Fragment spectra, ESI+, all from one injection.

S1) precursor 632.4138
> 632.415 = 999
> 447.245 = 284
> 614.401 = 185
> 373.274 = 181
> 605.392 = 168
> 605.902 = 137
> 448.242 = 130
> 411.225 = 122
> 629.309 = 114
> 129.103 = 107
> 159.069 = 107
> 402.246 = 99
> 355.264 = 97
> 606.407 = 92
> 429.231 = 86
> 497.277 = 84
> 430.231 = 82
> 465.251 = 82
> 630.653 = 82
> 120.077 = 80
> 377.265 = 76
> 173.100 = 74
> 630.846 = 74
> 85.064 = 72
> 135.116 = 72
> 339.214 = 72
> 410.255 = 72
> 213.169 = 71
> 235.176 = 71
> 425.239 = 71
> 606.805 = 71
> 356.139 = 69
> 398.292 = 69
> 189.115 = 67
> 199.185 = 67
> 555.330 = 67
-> Precursor loses H2O to 614.401. By mass alone: 135.116 C10H15+. Retention time: 5.4 min.

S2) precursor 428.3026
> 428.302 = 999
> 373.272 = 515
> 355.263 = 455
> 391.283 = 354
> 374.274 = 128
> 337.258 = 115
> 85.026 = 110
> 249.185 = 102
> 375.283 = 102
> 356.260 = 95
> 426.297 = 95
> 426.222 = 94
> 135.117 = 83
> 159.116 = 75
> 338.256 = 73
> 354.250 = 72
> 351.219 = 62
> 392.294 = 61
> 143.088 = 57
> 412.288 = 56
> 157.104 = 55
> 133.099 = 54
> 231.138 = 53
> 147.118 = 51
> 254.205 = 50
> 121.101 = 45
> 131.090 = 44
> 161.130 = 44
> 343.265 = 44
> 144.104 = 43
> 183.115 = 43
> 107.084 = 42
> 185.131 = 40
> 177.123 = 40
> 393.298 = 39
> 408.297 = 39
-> By mass alone: 159.116 C12H15+, 121.101 C9H13+. Retention time: 5.4 min.

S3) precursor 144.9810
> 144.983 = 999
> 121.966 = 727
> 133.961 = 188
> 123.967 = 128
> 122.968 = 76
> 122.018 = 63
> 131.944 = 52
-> Likely inorganic or metal-containing ion. Confidence 0.80. Retention time: 5.4 min.

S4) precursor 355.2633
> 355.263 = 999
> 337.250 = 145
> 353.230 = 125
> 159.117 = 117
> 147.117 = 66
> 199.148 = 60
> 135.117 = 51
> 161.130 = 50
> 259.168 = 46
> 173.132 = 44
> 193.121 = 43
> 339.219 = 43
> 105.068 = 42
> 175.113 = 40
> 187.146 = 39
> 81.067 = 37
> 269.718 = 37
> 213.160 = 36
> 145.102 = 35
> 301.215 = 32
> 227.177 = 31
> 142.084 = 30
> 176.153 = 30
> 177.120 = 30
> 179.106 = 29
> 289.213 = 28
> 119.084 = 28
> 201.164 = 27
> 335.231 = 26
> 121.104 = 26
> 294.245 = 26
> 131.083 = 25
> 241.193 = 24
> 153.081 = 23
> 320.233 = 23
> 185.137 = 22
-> Composition C24H35O2+; not identified further. Retention time: 5.4 min.

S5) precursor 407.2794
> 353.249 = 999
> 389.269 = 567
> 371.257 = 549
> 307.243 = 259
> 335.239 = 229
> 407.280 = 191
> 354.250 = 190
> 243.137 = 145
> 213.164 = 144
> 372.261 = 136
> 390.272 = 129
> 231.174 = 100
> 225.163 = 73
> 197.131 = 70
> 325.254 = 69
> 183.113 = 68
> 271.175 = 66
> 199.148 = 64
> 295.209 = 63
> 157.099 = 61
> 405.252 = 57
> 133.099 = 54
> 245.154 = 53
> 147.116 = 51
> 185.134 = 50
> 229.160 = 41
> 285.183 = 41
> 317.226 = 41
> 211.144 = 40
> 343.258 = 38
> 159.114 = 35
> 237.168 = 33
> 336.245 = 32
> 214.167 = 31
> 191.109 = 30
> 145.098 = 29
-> Composition C24H39O5+; not identified further. This scan alone may not settle the call. Retention time: 5.3 min.

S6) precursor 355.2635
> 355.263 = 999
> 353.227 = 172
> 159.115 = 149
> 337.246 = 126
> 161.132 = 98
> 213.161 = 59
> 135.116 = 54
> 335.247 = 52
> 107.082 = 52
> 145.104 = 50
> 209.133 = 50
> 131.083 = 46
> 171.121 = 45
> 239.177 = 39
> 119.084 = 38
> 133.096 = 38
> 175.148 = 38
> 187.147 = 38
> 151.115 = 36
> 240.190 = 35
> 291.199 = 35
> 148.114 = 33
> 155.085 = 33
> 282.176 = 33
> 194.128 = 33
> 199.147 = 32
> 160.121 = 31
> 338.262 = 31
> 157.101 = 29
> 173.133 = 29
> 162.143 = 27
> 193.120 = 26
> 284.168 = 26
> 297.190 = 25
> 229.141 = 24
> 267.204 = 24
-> Composition C24H35O2+; not identified further. Retention time: 5.3 min.

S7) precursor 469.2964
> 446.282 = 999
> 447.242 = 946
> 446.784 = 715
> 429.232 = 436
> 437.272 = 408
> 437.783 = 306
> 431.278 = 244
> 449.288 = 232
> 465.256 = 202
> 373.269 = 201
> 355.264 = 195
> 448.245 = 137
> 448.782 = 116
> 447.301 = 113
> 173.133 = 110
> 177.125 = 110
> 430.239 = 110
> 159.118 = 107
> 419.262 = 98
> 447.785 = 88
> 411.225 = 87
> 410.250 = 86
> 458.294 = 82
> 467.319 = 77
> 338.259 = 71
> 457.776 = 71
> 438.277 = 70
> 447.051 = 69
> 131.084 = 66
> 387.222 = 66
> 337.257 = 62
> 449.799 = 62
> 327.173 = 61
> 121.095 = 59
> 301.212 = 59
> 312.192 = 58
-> Ion formula probably C29H41O5+. May be an in-source fragment. Much of the strong signal is not assigned to this ion. Retention time: 5.4 min.

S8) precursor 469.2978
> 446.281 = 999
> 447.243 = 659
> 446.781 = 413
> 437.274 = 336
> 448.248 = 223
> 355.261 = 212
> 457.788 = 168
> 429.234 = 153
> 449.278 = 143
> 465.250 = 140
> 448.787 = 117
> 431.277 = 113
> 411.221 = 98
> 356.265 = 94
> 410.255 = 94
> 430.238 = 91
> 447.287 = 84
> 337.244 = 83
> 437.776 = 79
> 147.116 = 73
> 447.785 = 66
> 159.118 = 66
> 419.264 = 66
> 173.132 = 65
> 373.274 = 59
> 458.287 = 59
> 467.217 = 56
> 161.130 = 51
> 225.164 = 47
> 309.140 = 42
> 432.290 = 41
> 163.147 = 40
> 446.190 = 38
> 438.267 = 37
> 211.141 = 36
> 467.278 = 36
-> By mass alone: 173.132 C13H17+, 147.116 C11H15+. Retention time: 5.4 min.

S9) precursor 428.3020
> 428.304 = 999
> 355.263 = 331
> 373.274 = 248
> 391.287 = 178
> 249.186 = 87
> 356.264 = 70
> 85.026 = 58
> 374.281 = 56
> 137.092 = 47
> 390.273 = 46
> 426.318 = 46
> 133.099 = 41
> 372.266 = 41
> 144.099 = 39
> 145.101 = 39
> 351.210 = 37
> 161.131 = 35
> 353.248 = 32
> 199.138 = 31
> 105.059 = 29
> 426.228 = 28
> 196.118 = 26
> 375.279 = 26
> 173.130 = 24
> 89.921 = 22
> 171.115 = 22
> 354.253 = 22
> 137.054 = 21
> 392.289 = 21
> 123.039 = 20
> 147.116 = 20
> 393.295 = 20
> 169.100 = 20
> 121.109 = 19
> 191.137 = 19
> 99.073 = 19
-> By mass alone: 169.100 C13H13+, 161.131 C12H17+, 147.116 C11H15+, 145.101 C11H13+. Retention time: 5.3 min.

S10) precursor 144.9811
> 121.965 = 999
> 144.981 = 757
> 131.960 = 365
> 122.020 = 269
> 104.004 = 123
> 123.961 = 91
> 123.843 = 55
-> Likely inorganic or metal-containing ion. This scan alone may not settle the call. Confidence 0.76. Retention time: 5.4 min.

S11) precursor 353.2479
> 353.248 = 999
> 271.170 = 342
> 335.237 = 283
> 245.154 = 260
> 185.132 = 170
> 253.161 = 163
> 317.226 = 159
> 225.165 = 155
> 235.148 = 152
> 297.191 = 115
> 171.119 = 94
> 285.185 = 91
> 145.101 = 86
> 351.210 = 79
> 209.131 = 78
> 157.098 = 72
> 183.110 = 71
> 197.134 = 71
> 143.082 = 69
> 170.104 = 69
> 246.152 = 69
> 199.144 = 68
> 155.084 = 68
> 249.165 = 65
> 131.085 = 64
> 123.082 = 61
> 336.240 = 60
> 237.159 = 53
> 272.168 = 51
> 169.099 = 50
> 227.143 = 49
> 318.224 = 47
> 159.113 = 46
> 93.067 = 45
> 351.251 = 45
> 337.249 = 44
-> Ion formula probably C24H33O2+. This scan alone may not settle the call. Retention time: 5.3 min.

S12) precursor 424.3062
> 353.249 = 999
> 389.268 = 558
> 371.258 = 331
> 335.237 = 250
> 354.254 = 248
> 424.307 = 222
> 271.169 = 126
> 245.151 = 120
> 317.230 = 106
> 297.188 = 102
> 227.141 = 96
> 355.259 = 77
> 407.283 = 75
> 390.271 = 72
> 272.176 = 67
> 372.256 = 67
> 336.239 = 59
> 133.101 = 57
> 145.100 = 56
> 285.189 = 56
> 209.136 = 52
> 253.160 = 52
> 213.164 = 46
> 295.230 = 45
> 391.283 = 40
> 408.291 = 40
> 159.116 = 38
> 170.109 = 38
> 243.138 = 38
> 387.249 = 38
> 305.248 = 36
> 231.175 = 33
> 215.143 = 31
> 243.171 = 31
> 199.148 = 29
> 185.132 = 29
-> Composition C24H42NO5+; not identified further. Retention time: 5.3 min.

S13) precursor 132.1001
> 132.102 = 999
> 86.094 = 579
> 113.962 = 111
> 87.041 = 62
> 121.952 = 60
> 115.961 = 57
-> Precursor loses C2H7N to 87.041, CH2O2 to 86.094. Retention time: 5.4 min.

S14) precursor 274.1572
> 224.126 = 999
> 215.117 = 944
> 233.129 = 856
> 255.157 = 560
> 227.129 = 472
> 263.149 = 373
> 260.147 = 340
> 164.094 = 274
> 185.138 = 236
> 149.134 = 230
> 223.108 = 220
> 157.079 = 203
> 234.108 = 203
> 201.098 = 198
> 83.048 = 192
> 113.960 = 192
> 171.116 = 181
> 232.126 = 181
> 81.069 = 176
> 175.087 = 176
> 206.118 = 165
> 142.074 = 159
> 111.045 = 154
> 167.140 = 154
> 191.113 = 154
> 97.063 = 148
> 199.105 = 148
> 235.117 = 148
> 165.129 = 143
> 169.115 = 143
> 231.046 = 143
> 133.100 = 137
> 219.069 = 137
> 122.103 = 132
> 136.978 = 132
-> By mass alone: 171.116 C13H15+, 81.069 C6H9+. Retention time: 5.3 min.

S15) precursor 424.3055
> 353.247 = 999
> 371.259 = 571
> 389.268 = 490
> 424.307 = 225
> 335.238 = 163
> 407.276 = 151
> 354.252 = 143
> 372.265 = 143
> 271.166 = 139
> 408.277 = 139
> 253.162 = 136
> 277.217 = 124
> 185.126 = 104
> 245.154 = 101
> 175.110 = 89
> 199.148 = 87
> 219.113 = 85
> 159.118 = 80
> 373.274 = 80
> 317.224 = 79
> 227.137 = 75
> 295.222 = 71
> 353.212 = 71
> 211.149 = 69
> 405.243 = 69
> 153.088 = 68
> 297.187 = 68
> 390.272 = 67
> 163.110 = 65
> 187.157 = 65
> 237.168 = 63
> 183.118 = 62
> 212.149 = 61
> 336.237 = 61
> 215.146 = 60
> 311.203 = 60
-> Composition C24H42NO5+; not identified further. Retention time: 5.3 min.

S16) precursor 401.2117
> 308.167 = 999 "C17H26NO2S+ loss of C2H7NO3"
> 401.210 = 980 "C19H33N2O5S+ (precursor)"
> 222.185 = 688 "C14H24NO+"
> 383.199 = 652 "C19H31N2O4S+ loss of H2O"
> 280.174 = 422
> 179.049 = 316 "C13H7O+"
> 145.061 = 286 "C5H9N2O3+"
> 239.146 = 253 "C14H23OS+"
> 262.184 = 201
> 155.146 = 199
> 310.168 = 188 "C13H28NO5S+ loss of C6H5N"
> 309.173 = 155 "C14H29O5S+ loss of C5H4N2"
> 223.187 = 140
> 319.222 = 140 "C15H31N2O5+ loss of C4H2S"
> 223.170 = 130
> 240.198 = 130
> 399.263 = 127
> 193.124 = 125 "C9H21O2S+"
> 341.191 = 123
> 366.190 = 115
> 263.185 = 113 "C13H27O5+"
> 365.192 = 111
> 255.169 = 102 "C13H23N2O3+"
> 282.173 = 100 "C12H28NO4S+"
> 263.148 = 94
> 297.228 = 94
> 216.130 = 92
> 293.037 = 90
> 238.164 = 88 "C10H24NO5+"
> 241.197 = 88 "C15H29S+"
> 237.123 = 86 "C12H17N2O3+"
> 123.083 = 84
> 151.019 = 84
> 384.313 = 84
> 382.223 = 82
> 194.126 = 77
-> C19H33N2O5S+; most likely C19H32N2O5S as [M+H]+. No structure assigned. Confidence 0.76. Retention time: 5.4 min.

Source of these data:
Organism or sample type: Mus musculus
Instrument: maXis
Preparation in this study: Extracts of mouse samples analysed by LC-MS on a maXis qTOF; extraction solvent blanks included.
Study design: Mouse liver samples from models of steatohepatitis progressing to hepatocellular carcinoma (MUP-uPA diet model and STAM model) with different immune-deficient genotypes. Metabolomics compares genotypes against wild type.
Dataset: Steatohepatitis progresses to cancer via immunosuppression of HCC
